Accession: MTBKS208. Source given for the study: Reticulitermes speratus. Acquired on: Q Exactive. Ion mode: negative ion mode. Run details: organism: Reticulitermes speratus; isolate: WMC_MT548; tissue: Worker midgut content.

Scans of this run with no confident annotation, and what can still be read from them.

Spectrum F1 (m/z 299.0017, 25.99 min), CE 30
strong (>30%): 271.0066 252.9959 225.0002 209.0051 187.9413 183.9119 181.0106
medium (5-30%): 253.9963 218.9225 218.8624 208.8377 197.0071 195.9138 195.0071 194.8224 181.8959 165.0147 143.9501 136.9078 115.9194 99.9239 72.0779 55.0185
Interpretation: Precursor loses CO to 271.0066, CH2O2 to 252.9959. Formula: undetermined. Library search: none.

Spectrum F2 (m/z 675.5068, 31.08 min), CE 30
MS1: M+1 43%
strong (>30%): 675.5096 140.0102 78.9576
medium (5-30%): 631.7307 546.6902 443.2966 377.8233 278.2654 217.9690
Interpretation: Best ion formula, uncertain: C36H72N2O7P-. This scan alone may not settle the call.

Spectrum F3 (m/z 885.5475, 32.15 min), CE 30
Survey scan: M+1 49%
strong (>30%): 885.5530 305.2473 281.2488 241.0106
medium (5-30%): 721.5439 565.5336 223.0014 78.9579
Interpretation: Best ion formula, uncertain: C47H82O13P-. This scan alone may not settle the call.

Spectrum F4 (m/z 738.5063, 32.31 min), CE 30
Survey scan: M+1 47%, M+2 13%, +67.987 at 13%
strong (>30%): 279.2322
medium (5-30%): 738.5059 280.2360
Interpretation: Best ion formula, uncertain: C41H73NO8P-. This scan alone may not settle the call.

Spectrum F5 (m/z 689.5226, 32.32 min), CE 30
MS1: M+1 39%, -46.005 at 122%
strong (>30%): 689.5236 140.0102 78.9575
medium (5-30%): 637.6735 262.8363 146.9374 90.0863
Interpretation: Best ion formula, uncertain: C37H74N2O7P-. This scan alone may not settle the call.

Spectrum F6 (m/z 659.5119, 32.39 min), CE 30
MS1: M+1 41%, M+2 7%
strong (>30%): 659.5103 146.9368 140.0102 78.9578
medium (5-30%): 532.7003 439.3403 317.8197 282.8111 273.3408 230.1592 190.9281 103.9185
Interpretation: Likely inorganic or metal-containing ion.

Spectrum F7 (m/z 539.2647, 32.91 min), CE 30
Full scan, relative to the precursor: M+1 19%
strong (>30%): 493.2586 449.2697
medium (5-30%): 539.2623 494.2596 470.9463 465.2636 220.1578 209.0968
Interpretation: Ion formula C31H39O8-; adduct and structure open.

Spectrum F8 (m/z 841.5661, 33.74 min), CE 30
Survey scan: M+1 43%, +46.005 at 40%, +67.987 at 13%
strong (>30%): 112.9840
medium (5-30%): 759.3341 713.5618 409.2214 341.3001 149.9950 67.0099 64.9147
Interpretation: Best ion formula, uncertain: C43H83N2NaO10P-. Another ion of the same compound would help confirm this. Some main peaks are unassigned, so the spectrum may be mixed.

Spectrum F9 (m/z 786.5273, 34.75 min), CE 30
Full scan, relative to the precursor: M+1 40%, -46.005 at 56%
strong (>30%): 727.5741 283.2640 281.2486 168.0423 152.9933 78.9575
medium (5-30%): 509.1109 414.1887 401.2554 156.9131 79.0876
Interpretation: Best ion formula, uncertain: C42H77NO10P-. Some main peaks are unassigned, so the spectrum may be mixed.

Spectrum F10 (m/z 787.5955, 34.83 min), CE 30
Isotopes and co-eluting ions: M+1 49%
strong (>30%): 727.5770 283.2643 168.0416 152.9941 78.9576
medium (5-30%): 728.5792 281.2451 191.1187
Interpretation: Precursor loses C2H4O2 to 727.5770. Formula: undetermined. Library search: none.

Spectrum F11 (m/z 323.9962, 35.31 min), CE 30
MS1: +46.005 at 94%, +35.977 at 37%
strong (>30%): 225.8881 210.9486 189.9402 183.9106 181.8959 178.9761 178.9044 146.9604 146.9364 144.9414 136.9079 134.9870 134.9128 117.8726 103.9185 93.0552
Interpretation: Likely inorganic or metal-containing ion.

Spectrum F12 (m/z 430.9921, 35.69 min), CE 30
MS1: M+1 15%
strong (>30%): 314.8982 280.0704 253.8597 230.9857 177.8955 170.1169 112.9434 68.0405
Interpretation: Likely inorganic or metal-containing ion.

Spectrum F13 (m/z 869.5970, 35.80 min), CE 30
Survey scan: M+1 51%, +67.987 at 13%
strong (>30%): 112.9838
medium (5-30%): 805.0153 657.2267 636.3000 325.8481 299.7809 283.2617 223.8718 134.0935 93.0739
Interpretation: Best ion formula, uncertain: C45H87N2NaO10P-. Another ion of the same compound would help confirm this. Some main peaks are unassigned, so the spectrum may be mixed.

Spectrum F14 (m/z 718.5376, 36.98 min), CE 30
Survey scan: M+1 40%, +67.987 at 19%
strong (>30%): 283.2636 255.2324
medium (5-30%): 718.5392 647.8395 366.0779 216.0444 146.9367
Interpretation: Best ion formula, uncertain: C39H77NO8P-.

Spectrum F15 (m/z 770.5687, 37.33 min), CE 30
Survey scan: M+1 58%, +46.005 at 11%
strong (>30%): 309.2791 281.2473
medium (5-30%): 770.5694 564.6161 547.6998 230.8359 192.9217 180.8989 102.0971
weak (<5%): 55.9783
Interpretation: Best ion formula, uncertain: C43H81NO8P-.

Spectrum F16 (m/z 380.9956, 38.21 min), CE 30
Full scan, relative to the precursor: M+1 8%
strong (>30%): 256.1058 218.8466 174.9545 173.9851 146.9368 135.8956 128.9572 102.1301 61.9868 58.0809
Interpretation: Likely inorganic or metal-containing ion.

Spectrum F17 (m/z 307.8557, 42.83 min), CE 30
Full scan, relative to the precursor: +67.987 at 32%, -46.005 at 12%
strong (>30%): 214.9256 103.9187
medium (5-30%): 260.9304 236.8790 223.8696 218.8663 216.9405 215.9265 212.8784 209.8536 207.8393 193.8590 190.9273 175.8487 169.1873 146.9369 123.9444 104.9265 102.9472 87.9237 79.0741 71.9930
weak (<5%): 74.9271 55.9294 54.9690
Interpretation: Likely inorganic or metal-containing ion.

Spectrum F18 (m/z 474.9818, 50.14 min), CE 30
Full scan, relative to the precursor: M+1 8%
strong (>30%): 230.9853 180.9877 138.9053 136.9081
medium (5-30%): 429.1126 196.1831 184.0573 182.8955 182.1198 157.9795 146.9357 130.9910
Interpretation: Likely inorganic or metal-containing ion.

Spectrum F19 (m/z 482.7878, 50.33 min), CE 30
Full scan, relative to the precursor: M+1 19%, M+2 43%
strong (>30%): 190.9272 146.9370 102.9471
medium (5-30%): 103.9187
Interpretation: Likely inorganic or metal-containing ion.
